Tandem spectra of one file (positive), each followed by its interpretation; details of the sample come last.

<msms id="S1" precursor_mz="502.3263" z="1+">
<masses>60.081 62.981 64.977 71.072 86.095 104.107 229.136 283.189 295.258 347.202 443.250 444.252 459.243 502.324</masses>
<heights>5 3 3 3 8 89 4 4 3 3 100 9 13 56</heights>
<ann>"C3H10N+" "" "" "" "C5H12N+" "C5H14NO+" "" "" "" "" "C21H41NaO6P+ (C3H9N lost)" "" "" "C24H50NNaO6P+ precursor"</ann>
</msms>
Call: Ion C24H50NNaO6P+, likely [M+Na]+ of C24H50NO6P; structure open. Class: Glycerophospholipids.

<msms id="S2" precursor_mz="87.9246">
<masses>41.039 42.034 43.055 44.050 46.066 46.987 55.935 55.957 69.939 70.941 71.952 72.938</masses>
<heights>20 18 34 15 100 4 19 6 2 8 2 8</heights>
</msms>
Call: No annotation.

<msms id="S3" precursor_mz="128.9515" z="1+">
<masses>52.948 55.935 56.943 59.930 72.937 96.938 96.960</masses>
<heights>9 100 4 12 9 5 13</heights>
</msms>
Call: Reads as inorganic or metal-containing ion.

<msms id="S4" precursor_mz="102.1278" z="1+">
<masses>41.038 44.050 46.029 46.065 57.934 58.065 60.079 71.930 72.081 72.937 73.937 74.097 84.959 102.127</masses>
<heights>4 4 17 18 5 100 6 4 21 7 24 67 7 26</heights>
<ann>"" "C2H6N+ (C4H10 lost)" "" "C2H8N+ (C4H8 lost)" "" "C3H8N+ (C3H8 lost)" "" "" "C4H10N+ (C2H6 lost)" "" "" "C4H12N+ (C2H4 lost)" "" "C6H16N+ precursor"</ann>
</msms>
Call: Likely Triethylamine, CCN(CC)CC (C6H15N, [M+H]+). Class: Organonitrogen compounds.
Possible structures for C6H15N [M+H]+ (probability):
  Triethylamine, CCN(CC)CC 0.79
  none of these 0.21

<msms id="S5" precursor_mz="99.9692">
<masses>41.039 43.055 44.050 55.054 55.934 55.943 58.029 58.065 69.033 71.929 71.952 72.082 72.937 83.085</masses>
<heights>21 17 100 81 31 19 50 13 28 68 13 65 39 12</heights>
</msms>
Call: No annotation.

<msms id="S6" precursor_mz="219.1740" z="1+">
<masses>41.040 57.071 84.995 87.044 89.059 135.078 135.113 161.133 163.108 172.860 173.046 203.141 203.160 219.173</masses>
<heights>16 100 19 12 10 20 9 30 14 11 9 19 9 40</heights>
<ann>"" "C4H9+" "" "" "" "" "" "C12H17+ (C3H6O lost)" "" "" "" "" "" "C15H23O+ precursor"</ann>
</msms>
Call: Ion C15H23O+, likely [M+H]+ of C15H22O; structure open.

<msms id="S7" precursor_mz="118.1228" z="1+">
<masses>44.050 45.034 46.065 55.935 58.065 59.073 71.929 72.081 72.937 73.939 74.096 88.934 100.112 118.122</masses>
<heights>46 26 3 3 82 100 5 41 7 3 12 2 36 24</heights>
<ann>"C2H6N+ (C4H10O lost)" "C2H5O+ (C4H11N lost)" "" "" "C3H8N+ (C3H8O lost)" "" "" "C4H10N+ (C2H6O lost)" "" "" "C4H12N+ (C2H4O lost)" "" "C6H14N+ (H2O lost)" "C6H16NO+ precursor"</ann>
</msms>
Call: Likely N,N-Diethylethanolamine, CCN(CC)CCO (C6H15NO, [M+H]+). Class: Organonitrogen compounds.
Possible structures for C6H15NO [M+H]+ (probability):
  N,N-Diethylethanolamine, CCN(CC)CCO 0.80
  none of these 0.20

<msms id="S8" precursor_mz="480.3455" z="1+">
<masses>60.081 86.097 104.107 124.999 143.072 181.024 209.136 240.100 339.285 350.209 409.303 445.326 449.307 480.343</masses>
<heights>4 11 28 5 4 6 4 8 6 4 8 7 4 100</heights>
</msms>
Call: Small ions: 104.107 C5H14NO+, 60.081 C3H10N+. Often a marker: 104.107 (choline); isomers are possible.

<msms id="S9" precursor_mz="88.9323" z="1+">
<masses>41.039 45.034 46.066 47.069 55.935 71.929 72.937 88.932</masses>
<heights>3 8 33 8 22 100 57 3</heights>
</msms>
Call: Reads as inorganic or metal-containing ion.

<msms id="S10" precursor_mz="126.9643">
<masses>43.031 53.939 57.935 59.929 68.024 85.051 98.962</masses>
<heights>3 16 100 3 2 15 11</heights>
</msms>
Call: Reads as inorganic or metal-containing ion.

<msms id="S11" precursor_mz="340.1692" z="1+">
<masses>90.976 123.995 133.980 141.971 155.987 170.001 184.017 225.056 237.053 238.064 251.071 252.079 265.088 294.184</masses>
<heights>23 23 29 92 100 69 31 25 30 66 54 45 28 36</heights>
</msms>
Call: Formula candidates: C16H26N3O3S+ 0.11.

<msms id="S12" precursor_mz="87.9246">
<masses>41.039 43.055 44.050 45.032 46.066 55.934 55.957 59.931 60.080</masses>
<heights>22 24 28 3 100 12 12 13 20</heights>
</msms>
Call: Not annotated.

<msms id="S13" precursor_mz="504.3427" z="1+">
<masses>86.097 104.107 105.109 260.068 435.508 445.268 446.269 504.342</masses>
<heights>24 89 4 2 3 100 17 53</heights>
<ann>"C5H12N+" "C5H14NO+" "" "" "" "C21H43NaO6P+ (C3H9N lost)" "" "C24H52NNaO6P+ precursor"</ann>
</msms>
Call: A weak lead: LPC O-16:0, C24H52NO6P, [M+Na]+.

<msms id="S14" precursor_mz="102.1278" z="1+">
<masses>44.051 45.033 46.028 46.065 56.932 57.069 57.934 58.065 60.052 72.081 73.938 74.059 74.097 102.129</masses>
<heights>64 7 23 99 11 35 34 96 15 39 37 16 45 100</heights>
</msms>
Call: Losses from the precursor: C2H4 to 74.097, C2H7N to 57.069, C4H8 to 46.065. Small ions: 74.097 C4H12N+, 72.081 C4H10N+, 58.065 C3H8N+, 57.069 C4H9+, 46.065 C2H8N+.

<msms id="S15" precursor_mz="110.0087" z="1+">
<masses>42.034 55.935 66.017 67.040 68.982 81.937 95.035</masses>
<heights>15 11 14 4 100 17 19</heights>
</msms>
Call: Reads as inorganic or metal-containing ion.

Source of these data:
Sample origin: Homo sapiens
Instrument: 6545 Q-TOF LC/MS
Study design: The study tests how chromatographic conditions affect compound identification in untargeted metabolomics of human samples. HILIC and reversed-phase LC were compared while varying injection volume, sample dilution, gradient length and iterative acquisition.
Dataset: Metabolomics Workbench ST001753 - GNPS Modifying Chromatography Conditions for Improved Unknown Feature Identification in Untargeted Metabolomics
Tags: GNPS
Repository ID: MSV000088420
